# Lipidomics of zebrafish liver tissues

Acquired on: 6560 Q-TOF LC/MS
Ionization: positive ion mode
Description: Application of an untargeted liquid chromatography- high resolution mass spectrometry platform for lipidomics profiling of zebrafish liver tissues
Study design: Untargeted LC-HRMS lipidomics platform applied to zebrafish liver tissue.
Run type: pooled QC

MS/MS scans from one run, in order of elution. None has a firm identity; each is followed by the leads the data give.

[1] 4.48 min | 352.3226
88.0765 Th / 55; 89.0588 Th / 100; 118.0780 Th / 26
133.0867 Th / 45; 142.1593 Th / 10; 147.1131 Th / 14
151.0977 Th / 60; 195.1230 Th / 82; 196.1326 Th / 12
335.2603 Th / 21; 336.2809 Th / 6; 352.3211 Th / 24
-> Tentative composition C22H42NO2+. Another ion of the same compound would help confirm this.

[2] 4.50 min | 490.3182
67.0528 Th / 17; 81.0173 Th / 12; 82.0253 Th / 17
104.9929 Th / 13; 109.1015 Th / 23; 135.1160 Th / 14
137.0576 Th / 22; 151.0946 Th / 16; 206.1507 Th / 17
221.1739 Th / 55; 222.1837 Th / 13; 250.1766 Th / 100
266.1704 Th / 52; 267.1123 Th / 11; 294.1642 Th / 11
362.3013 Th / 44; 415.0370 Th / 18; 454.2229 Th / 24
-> Small ions: 135.1160 C10H15+, 109.1015 C8H13+. No confident formula. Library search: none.

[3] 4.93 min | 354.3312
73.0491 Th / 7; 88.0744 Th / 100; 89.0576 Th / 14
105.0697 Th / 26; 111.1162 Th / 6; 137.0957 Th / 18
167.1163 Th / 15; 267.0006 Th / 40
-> Small ions: 111.1162 C8H15+, 105.0697 C8H9+. No confident formula. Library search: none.

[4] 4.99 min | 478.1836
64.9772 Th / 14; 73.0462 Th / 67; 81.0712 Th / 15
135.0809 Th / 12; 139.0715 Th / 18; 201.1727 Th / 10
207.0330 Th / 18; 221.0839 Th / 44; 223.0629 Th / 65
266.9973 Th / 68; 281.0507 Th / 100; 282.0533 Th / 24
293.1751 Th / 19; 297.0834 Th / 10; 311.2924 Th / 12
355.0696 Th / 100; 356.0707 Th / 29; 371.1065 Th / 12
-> Small ions: 135.0809 C9H11O+. No confident formula. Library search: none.

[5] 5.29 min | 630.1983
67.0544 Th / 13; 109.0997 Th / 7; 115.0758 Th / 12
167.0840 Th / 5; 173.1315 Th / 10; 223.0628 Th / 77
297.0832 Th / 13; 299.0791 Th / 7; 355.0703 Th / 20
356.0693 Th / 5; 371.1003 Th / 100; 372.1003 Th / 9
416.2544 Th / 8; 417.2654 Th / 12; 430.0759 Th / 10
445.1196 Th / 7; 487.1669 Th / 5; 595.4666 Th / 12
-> Likely siloxane background ion. A better scan would help confirm this.

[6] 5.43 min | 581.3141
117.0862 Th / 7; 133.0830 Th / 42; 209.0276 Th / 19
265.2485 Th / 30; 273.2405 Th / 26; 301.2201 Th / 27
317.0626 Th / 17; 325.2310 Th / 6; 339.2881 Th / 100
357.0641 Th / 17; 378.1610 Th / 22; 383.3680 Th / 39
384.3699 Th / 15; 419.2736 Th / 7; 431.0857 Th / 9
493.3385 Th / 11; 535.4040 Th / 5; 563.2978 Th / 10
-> Likely the lipid LPI 18:1 (C27H51O12P, [M+H-H2O]+).

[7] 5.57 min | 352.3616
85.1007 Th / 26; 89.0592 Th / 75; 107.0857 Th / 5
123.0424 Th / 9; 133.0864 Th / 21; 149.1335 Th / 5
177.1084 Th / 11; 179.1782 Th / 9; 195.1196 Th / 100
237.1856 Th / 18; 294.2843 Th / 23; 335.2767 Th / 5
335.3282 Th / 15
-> Small ions: 133.0864 C6H13O3+, 89.0592 C4H9O2+, 85.1007 C6H13+. Commonly read as 133.0864 (polyethylene glycol unit), 89.0592 (polyethylene glycol unit), though other structures fit. No confident formula. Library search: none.

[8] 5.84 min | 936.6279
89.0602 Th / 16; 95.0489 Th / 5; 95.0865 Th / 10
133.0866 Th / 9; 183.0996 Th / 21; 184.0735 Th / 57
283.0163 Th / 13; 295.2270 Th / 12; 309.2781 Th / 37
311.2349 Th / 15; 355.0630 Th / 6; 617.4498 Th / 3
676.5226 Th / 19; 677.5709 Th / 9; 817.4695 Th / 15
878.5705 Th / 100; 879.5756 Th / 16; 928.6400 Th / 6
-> Small ions: 133.0866 C6H13O3+, 95.0865 C7H11+, 89.0602 C4H9O2+. Commonly read as 89.0602 (polyethylene glycol unit), though other structures fit. No confident formula. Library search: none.

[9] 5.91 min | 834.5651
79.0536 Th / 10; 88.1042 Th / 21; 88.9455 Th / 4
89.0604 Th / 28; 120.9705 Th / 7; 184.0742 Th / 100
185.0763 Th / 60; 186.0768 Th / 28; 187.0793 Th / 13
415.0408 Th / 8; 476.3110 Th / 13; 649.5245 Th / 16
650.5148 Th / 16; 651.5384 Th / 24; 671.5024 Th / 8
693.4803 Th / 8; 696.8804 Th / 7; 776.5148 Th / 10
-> Small ions: 89.0604 C4H9O2+, 79.0536 C6H7+. Commonly read as 89.0604 (polyethylene glycol unit), though other structures fit. No confident formula. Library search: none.

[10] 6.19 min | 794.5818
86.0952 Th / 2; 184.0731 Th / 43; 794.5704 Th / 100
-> C45H81NO8P+; most likely C45H80NO8P as [M+H]+. No structure assigned. Class: Glycerophospholipids. A better scan would help confirm this.
Peak formulas, by exact mass: m/z 184.0731 C5H15NO4P+; m/z 794.5704 precursor

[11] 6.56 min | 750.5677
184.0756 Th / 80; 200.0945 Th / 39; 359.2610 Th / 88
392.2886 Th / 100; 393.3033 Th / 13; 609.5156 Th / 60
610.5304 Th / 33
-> Tentative composition C40H81NO9P+.
Peak formulas, by exact mass: m/z 184.0756 C12H10NO+; m/z 359.2610 C26H33N+•; m/z 393.3033 C27H39NO+•; m/z 610.5304 C37H73NO3P+

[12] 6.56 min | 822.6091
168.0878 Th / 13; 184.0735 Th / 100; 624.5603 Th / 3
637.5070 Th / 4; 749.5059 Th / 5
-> Tentative composition C47H85NO8P+. Class: Glycerophospholipids.
Peak formulas, by exact mass: m/z 184.0735 C5H15NO4P+; m/z 749.5059 C43H74O8P+ (C4H11N lost)

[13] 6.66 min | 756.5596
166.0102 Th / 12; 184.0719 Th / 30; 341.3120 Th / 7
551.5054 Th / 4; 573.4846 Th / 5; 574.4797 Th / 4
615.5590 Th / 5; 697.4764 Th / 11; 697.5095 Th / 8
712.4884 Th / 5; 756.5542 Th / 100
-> C42H79NO8P+; most likely C42H78NO8P as [M+H]+. No structure assigned. Class: Glycerophospholipids.
Peak formulas, by exact mass: m/z 184.0719 C5H15NO4P+; m/z 573.4846 C37H65O4+; m/z 697.4764 C39H70O8P+ (C3H9N lost); m/z 712.4884 C39H71NO8P+ (C3H8 lost); m/z 756.5542 precursor

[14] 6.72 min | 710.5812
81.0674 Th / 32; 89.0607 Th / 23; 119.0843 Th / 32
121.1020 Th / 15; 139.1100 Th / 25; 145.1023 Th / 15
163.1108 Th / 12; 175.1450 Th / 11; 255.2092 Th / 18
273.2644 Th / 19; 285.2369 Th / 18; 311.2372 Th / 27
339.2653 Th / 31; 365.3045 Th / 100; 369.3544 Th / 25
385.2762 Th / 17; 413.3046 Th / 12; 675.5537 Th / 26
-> Tentative composition C45H76NO5+. A better scan would help confirm this.
Peak formulas, by exact mass: m/z 119.0843 C9H11+; m/z 121.1020 C9H13+; m/z 163.1108 C11H15O+; m/z 255.2092 C19H27+; m/z 311.2372 C22H31O+; m/z 365.3045 C23H41O3+; m/z 385.2762 C28H35N+•; m/z 413.3046 C27H41O3+; m/z 675.5537 C45H73NO3+•

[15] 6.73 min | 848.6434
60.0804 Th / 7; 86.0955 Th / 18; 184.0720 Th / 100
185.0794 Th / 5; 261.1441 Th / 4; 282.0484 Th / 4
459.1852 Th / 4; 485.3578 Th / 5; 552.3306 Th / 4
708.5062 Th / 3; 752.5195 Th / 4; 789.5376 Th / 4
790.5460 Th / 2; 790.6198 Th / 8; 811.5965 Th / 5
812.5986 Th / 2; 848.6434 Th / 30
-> Small ions: 86.0955 C5H12N+, 60.0804 C3H10N+. No confident formula. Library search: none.

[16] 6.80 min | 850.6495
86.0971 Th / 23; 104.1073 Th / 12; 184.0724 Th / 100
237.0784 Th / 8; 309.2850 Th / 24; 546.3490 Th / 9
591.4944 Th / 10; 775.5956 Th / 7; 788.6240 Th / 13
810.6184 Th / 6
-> Small ions: 104.1073 C5H14NO+, 86.0971 C5H12N+. No confident formula. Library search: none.

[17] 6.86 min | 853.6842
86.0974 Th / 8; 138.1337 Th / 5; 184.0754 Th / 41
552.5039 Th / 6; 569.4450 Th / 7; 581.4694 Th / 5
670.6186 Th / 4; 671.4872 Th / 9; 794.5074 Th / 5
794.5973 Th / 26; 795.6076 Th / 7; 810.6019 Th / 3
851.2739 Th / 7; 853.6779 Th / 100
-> Tentative composition C49H94N2O7P+.
Peak formulas, by exact mass: m/z 86.0974 C5H12N+; m/z 184.0754 C12H10NO+; m/z 569.4450 C32H62N2O4P+; m/z 581.4694 C35H66O4P+; m/z 671.4872 C37H70NO7P+•; m/z 795.6076 C46H86NO7P+•; m/z 853.6779 precursor

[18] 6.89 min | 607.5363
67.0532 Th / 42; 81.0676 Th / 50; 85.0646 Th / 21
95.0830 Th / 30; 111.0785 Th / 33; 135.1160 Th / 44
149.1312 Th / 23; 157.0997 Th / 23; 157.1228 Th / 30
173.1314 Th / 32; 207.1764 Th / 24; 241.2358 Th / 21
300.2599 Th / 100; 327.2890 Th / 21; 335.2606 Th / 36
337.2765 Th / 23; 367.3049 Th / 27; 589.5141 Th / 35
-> Small ions: 157.1228 C9H17O2+, 135.1160 C10H15+. No confident formula. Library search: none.

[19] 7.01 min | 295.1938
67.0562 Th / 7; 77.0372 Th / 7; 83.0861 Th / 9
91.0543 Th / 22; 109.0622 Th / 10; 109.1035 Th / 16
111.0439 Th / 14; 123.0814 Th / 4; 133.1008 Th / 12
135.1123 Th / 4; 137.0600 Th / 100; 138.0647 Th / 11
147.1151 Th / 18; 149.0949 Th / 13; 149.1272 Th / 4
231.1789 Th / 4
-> Tentative composition C17H27O4+.
Peak formulas, by exact mass: m/z 83.0861 C6H11+; m/z 91.0543 C7H7+; m/z 111.0439 C6H7O2+; m/z 133.1008 C10H13+; m/z 137.0600 C8H9O2+; m/z 149.0949 C10H13O+

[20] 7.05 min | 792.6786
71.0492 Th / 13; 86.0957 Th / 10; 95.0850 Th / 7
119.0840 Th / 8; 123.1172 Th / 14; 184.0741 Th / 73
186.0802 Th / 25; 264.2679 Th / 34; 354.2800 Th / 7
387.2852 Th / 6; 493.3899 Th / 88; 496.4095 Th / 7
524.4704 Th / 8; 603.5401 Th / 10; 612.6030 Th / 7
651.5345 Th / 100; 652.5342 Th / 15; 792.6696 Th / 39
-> Small ions: 123.1172 C9H15+, 95.0850 C7H11+, 86.0957 C5H12N+. No confident formula. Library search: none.

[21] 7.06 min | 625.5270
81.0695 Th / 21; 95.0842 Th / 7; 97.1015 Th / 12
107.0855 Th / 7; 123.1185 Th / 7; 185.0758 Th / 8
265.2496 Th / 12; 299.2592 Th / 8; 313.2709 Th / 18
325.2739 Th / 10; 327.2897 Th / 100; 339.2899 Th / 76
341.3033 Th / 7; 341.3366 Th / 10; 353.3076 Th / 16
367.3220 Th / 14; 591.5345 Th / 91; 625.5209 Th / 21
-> Precursor loses H2S to 591.5345. Small ions: 107.0855 C8H11+, 97.1015 C7H13+, 81.0695 C6H9+. No confident formula. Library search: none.

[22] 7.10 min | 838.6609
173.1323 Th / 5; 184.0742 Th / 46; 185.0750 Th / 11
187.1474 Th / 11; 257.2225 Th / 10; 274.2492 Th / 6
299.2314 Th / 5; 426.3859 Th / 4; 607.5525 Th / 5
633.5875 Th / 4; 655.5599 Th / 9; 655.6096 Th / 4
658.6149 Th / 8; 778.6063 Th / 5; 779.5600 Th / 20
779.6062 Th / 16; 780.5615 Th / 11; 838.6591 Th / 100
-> Small ions: 173.1323 C13H17+. No confident formula. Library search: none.

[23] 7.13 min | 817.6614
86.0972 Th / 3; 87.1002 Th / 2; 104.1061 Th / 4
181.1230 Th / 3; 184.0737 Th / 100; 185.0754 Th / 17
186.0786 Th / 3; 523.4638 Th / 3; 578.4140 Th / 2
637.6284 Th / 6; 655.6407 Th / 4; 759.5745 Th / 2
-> Tentative composition C46H91NO8P+. What was isolated is the M+1 isotope of that ion.

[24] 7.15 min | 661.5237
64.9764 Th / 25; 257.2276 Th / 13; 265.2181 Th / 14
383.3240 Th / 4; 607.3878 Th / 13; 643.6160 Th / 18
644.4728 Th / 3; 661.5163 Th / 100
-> Tentative composition C39H74KO5+. Another ion of the same compound would help confirm this.

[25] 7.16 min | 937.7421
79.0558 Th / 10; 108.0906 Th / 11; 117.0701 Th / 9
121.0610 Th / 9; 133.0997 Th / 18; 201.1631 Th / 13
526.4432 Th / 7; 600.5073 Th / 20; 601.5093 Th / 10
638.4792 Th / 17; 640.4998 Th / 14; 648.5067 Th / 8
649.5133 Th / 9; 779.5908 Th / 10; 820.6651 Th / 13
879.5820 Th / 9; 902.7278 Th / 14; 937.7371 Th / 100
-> Small ions: 117.0701 C9H9+. No confident formula. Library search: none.
